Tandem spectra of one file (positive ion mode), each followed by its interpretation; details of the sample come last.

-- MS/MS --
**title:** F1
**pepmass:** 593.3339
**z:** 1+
86.0967;39
271.1439;34
285.1600;72 [C17H21N2O2+]
343.1660;459 [C19H23N2O4+]
344.1732;1000 [C19H24N2O4+•]
345.1758;104
468.2499;120 [C26H34N3O5+]
469.2569;76
593.3342;210 [C33H45N4O6+ (precursor)]
Assignment: Ion C33H45N4O6+, likely [M+H]+ of C33H44N4O6; structure open. Class: Tetrapyrroles and derivatives. Confidence 0.74. Retention time: 226 s.
Possible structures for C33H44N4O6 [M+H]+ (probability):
  CCC1=C(C)C(Cc2[nH]c(C=C3N=C(CC4NC(=O)C(C)C4CC)C(C)=C3CCC(=O)O)c(CCC(=O)O)c2C)NC1=O (in silico), p=0.16
  something else, p=0.84

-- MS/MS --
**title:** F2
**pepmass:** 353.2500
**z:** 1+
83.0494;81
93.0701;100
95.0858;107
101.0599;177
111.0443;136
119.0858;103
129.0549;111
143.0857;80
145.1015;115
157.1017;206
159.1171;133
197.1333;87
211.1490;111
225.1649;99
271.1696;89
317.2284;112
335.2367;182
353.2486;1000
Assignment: Losses from the precursor: 2 H2O to 317.2284. Low-mass fragments fit 157.1017 C12H13+, 145.1015 C11H13+, 143.0857 C11H11+, 129.0549 C6H9O3+, 119.0858 C9H11+, 111.0443 C6H7O2+, 101.0599 C5H9O2+, 95.0858 C7H11+, 93.0701 C7H9+, 83.0494 C5H7O+. No confident formula. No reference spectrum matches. Retention time: 232 s.

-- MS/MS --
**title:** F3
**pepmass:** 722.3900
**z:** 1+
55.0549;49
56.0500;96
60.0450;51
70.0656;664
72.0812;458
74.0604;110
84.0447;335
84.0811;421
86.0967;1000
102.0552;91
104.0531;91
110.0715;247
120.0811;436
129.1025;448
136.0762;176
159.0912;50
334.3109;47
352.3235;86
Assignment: Low-mass fragments fit 136.0762 C8H10NO+, 129.1025 C6H13N2O+, 120.0811 C8H10N+, 110.0715 C5H8N3+, 102.0552 C4H8NO2+, 86.0967 C5H12N+, 84.0811 C5H10N+, 84.0447 C4H6NO+, 74.0604 C3H8NO+, 72.0812 C4H10N+, 70.0656 C4H8N+, 60.0450 C2H6NO+, 56.0500 C3H6N+. Possible markers: 136.0762 (tyrosine immonium), 120.0811 (phenylalanine immonium), 110.0715 (histidine immonium). No confident formula. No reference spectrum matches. Retention time: 243 s.

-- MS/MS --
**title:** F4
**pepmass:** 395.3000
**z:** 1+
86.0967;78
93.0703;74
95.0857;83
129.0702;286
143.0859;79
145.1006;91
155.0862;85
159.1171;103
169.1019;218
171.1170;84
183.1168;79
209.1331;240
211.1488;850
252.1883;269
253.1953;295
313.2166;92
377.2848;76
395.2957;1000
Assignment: Low-mass fragments fit 171.1170 C13H15+, 169.1019 C13H13+, 159.1171 C12H15+, 155.0862 C12H11+, 143.0859 C11H11+, 129.0702 C10H9+, 95.0857 C7H11+, 93.0703 C7H9+, 86.0967 C5H12N+. Tentative formulas, best first: C20H43O7+, score 0.16. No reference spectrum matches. Retention time: 245 s.

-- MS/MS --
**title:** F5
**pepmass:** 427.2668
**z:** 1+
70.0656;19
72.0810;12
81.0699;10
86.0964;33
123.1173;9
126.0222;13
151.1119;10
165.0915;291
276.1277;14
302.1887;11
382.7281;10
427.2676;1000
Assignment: Low-mass fragments fit 86.0964 C5H12N+, 70.0656 C4H8N+. No confident formula. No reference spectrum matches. Retention time: 246 s.

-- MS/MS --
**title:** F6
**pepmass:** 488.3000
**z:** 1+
70.0655;194 [C4H8N+]
72.0811;151 [C4H10N+]
84.0810;160 [C5H10N+]
86.0967;530 [C5H12N+]
91.9256;52
110.0717;90
120.0812;180 [C8H10N+]
129.1023;98
133.0247;42
292.7991;50
471.3084;59
488.3004;1000 [C28H42NO6+ (precursor)]
Assignment: Best ion formula, uncertain: C28H42NO6+. This ion alone may not settle the call. Confidence 0.60. Retention time: 246 s.

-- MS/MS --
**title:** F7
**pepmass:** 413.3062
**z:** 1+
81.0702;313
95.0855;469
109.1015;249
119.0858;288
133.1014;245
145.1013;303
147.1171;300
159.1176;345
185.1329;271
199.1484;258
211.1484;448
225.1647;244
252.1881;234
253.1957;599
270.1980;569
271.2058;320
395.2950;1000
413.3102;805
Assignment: Losses from the precursor: H2O to 395.2950. Low-mass fragments fit 159.1176 C12H15+, 147.1171 C11H15+, 145.1013 C11H13+, 133.1014 C10H13+, 119.0858 C9H11+, 109.1015 C8H13+, 95.0855 C7H11+, 81.0702 C6H9+. No confident formula. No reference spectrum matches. Retention time: 247 s.

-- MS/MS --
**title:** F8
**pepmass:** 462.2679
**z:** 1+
107.0857;127 [C8H11+]
126.0221;1000 [C2H8NO3S+]
133.1013;108 [C10H13+]
145.1014;116 [C11H13+]
157.1016;116 [C12H13+]
159.1172;248 [C12H15+]
161.1328;123 [C12H17+]
185.1329;143 [C14H17+]
199.1483;233 [C15H19+]
208.0642;254 [C7H14NO4S+]
209.1329;387 [C16H17+]
211.1483;105 [C16H19+]
213.1641;181 [C16H21+]
227.1437;344 [C16H19O+]
227.1788;140 [C17H23+]
319.2424;433 [C24H31+]
337.2529;713 [C24H33O+]
462.2682;535 [C26H40NO4S+ (precursor)]
Assignment: Best ion formula, uncertain: C26H40NO4S+. Confidence 0.64. Retention time: 248 s.

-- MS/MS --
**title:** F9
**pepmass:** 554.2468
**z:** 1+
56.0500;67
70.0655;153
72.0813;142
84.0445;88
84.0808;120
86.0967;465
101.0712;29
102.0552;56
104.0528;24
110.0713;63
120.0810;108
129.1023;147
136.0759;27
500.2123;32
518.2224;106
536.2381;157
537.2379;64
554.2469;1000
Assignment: Losses from the precursor: H2O to 536.2381. Low-mass fragments fit 136.0759 C8H10NO+, 129.1023 C6H13N2O+, 120.0810 C8H10N+, 110.0713 C5H8N3+, 102.0552 C4H8NO2+, 101.0712 C4H9N2O+, 86.0967 C5H12N+, 84.0808 C5H10N+, 84.0445 C4H6NO+, 72.0813 C4H10N+, 70.0655 C4H8N+, 56.0500 C3H6N+. Possible markers: 120.0810 (phenylalanine immonium), 86.0967 (leucine or isoleucine immonium), 84.0808 (lysine or pipecolate immonium). Tentative formulas, best first: C27H37N3NaO8+, score 0.36. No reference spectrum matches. Retention time: 249 s.

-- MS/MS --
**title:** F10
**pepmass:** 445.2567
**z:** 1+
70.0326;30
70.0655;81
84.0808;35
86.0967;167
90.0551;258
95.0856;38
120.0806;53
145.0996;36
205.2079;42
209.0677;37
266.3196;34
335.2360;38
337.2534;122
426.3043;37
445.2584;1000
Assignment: Low-mass fragments fit 120.0806 C8H10N+, 95.0856 C7H11+, 90.0551 C3H8NO2+, 86.0967 C5H12N+, 84.0808 C5H10N+, 70.0655 C4H8N+. Possible markers: 120.0806 (phenylalanine immonium), 86.0967 (leucine or isoleucine immonium), 70.0655 (proline immonium). No confident formula. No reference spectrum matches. Retention time: 251 s.

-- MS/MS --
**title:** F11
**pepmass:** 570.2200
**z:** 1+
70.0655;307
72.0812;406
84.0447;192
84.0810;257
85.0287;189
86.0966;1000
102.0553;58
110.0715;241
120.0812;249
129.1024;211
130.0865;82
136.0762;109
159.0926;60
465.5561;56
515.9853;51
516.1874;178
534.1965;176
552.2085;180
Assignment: Losses from the precursor: H2O to 552.2085, 3 H2O to 516.1874. Low-mass fragments fit 159.0926 C10H11N2+, 136.0762 C8H10NO+, 130.0865 C6H12NO2+, 129.1024 C6H13N2O+, 120.0812 C8H10N+, 110.0715 C5H8N3+, 102.0553 C4H8NO2+, 86.0966 C5H12N+, 85.0287 C4H5O2+, 84.0810 C5H10N+, 84.0447 C4H6NO+, 72.0812 C4H10N+, 70.0655 C4H8N+. Possible markers: 120.0812 (phenylalanine immonium), 110.0715 (histidine immonium), 86.0966 (leucine or isoleucine immonium). Tentative formulas, best first: C27H32N5O9+, score 0.27. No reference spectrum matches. Retention time: 251 s.

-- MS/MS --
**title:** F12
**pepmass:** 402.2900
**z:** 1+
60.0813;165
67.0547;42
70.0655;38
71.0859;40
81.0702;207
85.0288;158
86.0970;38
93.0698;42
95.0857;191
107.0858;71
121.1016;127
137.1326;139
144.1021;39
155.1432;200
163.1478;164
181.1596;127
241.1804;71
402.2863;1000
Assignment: Low-mass fragments fit 163.1478 C12H19+, 155.1432 C10H19O+, 144.1021 C7H14NO2+, 137.1326 C10H17+, 121.1016 C9H13+, 107.0858 C8H11+, 95.0857 C7H11+, 93.0698 C7H9+, 86.0970 C5H12N+, 85.0288 C4H5O2+, 81.0702 C6H9+, 71.0859 C5H11+, 70.0655 C4H8N+, 67.0547 C5H7+, 60.0813 C3H10N+. Possible markers: 86.0970 (leucine or isoleucine immonium), 85.0288 (the acylcarnitine marker), 70.0655 (proline immonium). No confident formula. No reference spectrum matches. Retention time: 252 s.

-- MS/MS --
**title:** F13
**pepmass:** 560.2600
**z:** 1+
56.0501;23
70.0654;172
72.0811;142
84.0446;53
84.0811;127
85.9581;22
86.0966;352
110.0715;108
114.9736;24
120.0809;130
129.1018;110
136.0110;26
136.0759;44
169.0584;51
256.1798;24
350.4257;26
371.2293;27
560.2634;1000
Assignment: Low-mass fragments fit 136.0759 C8H10NO+, 120.0809 C8H10N+, 110.0715 C5H8N3+, 86.0966 C5H12N+, 84.0811 C5H10N+, 84.0446 C4H6NO+, 72.0811 C4H10N+, 70.0654 C4H8N+, 56.0501 C3H6N+. Possible markers: 120.0809 (phenylalanine immonium), 110.0715 (histidine immonium), 86.0966 (leucine or isoleucine immonium). Tentative formulas, best first: C28H38N3O9+, score 0.15. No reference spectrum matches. Retention time: 252 s.

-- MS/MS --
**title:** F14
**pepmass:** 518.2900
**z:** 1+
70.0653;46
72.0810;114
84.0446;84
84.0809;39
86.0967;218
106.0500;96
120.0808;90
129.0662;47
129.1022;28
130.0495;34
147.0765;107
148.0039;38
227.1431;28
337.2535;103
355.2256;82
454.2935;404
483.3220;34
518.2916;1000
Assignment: Low-mass fragments fit 147.0765 C5H11N2O3+, 130.0495 C5H8NO3+, 129.1022 C6H13N2O+, 129.0662 C5H9N2O2+, 120.0808 C8H10N+, 106.0500 C3H8NO3+, 86.0967 C5H12N+, 84.0809 C5H10N+, 84.0446 C4H6NO+, 72.0810 C4H10N+, 70.0653 C4H8N+. Possible markers: 120.0808 (phenylalanine immonium), 86.0967 (leucine or isoleucine immonium), 84.0446 (glutamate or glutamine fragment). No confident formula. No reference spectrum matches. Retention time: 253 s.

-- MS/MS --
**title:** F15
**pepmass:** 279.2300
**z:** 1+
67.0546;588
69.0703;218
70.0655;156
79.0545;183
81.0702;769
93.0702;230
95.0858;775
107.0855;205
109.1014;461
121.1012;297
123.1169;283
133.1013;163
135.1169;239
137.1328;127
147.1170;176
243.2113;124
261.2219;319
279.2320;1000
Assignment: Low-mass fragments fit 135.1169 C10H15+, 133.1013 C10H13+, 123.1169 C9H15+, 121.1012 C9H13+, 107.0855 C8H11+, 79.0545 C6H7+, 70.0655 C4H8N+, 69.0703 C5H9+, 67.0546 C5H7+. Possible markers: 70.0655 (proline immonium). No confident formula. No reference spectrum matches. Retention time: 258 s.

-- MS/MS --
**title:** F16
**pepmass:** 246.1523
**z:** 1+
55.0548;122 [C4H7+]
57.0704;106 [C4H9+]
58.9955;208 [C2H3S+]
67.0546;332 [C5H7+]
69.0703;355 [C5H9+]
76.0218;243 [C2H6NS+]
81.0701;600 [C6H9+]
83.0858;221 [C6H11+]
86.9901;184 [C3H3OS+]
87.0265;458 [C4H7S+]
101.0420;189 [C5H9S+]
105.0006;146 [C3H5O2S+]
116.0529;132 [C5H10NS+]
123.1168;125 [C9H15+]
142.1592;1000 [C9H20N+]
200.1468;420 [C11H22NS+ loss of CH2O2]
229.1260;908 [C12H21O2S+ loss of NH3]
246.1525;867 [C12H24NO2S+ (precursor)]
Assignment: [M+H]+ of C12H23NO2S, probably 2-octyl-1,3-thiazolidine-4-carboxylic acid, CCCCCCCCC1NC(C(=O)O)CS1. Class: Carboxylic acids and derivatives. Confidence 0.70. Retention time: 258 s.
Possible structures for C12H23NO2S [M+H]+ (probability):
  2-octyl-1,3-thiazolidine-4-carboxylic acid, CCCCCCCCC1NC(C(=O)O)CS1, p=0.70
  something else, p=0.30

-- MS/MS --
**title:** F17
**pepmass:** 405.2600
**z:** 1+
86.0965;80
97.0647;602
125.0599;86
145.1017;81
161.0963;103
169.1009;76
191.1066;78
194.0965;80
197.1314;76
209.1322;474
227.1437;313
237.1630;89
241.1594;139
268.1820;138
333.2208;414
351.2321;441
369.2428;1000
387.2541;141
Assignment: Low-mass fragments fit 169.1009 C13H13+, 145.1017 C11H13+, 125.0599 C7H9O2+, 86.0965 C5H12N+. No confident formula. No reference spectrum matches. Retention time: 261 s.

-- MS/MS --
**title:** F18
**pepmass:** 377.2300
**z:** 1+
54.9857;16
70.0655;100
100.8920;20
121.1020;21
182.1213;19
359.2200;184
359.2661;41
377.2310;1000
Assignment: Losses from the precursor: H2O to 359.2200. Low-mass fragments fit 121.1020 C9H13+, 70.0655 C4H8N+. Possible markers: 70.0655 (proline immonium). No confident formula. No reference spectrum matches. Retention time: 262 s.

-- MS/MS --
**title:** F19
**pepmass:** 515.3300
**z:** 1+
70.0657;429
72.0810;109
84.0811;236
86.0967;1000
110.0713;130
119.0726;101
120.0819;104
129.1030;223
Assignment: Low-mass fragments fit 129.1030 C6H13N2O+, 110.0713 C5H8N3+, 86.0967 C5H12N+, 84.0811 C5H10N+, 72.0810 C4H10N+, 70.0657 C4H8N+. Possible markers: 86.0967 (leucine or isoleucine immonium), 84.0811 (lysine or pipecolate immonium), 70.0657 (proline immonium). No confident formula. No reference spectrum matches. Retention time: 265 s.

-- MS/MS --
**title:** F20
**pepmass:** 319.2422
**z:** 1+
81.0701;50 [C6H9+]
95.0858;45 [C7H11+]
107.0856;51 [C8H11+]
109.1012;51 [C8H13+]
121.1014;59 [C9H13+]
135.1169;40 [C10H15+]
159.1171;138 [C12H15+]
173.1328;40 [C13H17+]
185.1328;45 [C14H17+]
195.1175;50 [C15H15+]
197.1326;48 [C15H17+]
209.1327;152 [C16H17+]
211.1485;92 [C16H19+]
223.1486;171 [C17H19+ loss of C7H12]
237.1642;63 [C18H21+ loss of C6H10]
249.1642;61 [C19H21+ loss of C5H10]
263.1795;126 [C20H23+ loss of C4H8]
319.2424;1000 [C24H31+ (precursor)]
Assignment: Best ion formula, uncertain: C24H31+. A better scan would help confirm this. Confidence 0.74. Retention time: 266 s.

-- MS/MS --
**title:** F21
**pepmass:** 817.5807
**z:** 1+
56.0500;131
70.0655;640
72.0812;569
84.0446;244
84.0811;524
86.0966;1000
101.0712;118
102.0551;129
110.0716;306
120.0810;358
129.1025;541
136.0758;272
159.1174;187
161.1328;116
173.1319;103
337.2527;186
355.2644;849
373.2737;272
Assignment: Low-mass fragments fit 161.1328 C12H17+, 159.1174 C12H15+, 136.0758 C8H10NO+, 129.1025 C6H13N2O+, 120.0810 C8H10N+, 110.0716 C5H8N3+, 102.0551 C4H8NO2+, 101.0712 C4H9N2O+, 86.0966 C5H12N+, 84.0811 C5H10N+, 84.0446 C4H6NO+, 72.0812 C4H10N+, 70.0655 C4H8N+, 56.0500 C3H6N+. Possible markers: 136.0758 (tyrosine immonium), 120.0810 (phenylalanine immonium), 110.0716 (histidine immonium). No confident formula. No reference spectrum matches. Retention time: 267 s.

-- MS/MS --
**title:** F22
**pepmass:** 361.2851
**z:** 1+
67.0547;282 [C5H7+]
72.0812;841 [C4H10N+]
81.0701;247 [C6H9+]
95.0858;134 [C7H11+]
109.1015;190 [C8H13+]
147.0807;222 [C10H11O+]
151.0756;162 [C9H11O2+]
157.1020;87 [C12H13+]
171.1168;84 [C13H15+]
175.0762;93 [C11H11O2+]
227.1808;87 [C17H23+]
245.1902;224 [C17H25O+]
273.1854;220 [C18H25O2+ loss of C4H12N2]
290.2119;183 [C18H28NO2+ loss of C4H9N]
342.2522;785
343.2550;222
344.2589;670 [C22H34NO2+ loss of NH3]
361.2866;1000 [C22H37N2O2+ (precursor)]
Assignment: Best ion formula, uncertain: C22H37N2O2+. Confidence 0.54. Retention time: 269 s.

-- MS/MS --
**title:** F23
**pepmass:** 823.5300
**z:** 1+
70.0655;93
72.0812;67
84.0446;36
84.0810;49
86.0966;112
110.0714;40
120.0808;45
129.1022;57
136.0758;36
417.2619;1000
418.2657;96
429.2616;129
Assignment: Low-mass fragments fit 129.1022 C6H13N2O+, 86.0966 C5H12N+, 72.0812 C4H10N+, 70.0655 C4H8N+. No confident formula. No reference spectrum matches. Retention time: 272 s.

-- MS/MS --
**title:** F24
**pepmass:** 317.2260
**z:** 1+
93.0700;17 [C7H9+]
95.0858;29 [C7H11+]
119.0855;28 [C9H11+]
169.1016;19 [C13H13+]
207.1175;18 [C16H15+]
209.1328;332 [C16H17+]
210.1361;19
221.1330;20 [C17H17+ loss of C7H12]
223.1484;31 [C17H19+ loss of C7H10]
235.1487;79 [C18H19+ loss of C6H10]
247.1491;22 [C19H19+ loss of C5H10]
249.1645;34 [C19H21+ loss of C5H8]
261.1639;57 [C20H21+ loss of C4H8]
263.1798;75 [C20H23+ loss of C4H6]
275.1795;42 [C21H23+ loss of C3H6]
299.2010;26
302.2022;16
317.2271;1000 [C24H29+ (precursor)]
Assignment: Best ion formula, uncertain: C24H29+. Confidence 0.52. Retention time: 273 s.

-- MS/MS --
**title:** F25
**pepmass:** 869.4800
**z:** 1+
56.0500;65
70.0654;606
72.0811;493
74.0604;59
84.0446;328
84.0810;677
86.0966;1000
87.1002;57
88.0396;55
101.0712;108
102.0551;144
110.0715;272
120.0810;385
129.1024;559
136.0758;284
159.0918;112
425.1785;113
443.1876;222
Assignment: Low-mass fragments fit 159.0918 C10H11N2+, 136.0758 C8H10NO+, 129.1024 C6H13N2O+, 120.0810 C8H10N+, 110.0715 C5H8N3+, 102.0551 C4H8NO2+, 101.0712 C4H9N2O+, 88.0396 C3H6NO2+, 86.0966 C5H12N+, 84.0810 C5H10N+, 84.0446 C4H6NO+, 74.0604 C3H8NO+, 72.0811 C4H10N+, 70.0654 C4H8N+, 56.0500 C3H6N+. Possible markers: 136.0758 (tyrosine immonium), 120.0810 (phenylalanine immonium), 110.0715 (histidine immonium). No confident formula. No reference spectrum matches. Retention time: 274 s.

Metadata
Sample origin: Mus musculus
Instrument: Q Exactive
Run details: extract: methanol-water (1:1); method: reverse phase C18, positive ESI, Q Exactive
Data set: ABX 3D Mouse Plates 1-16
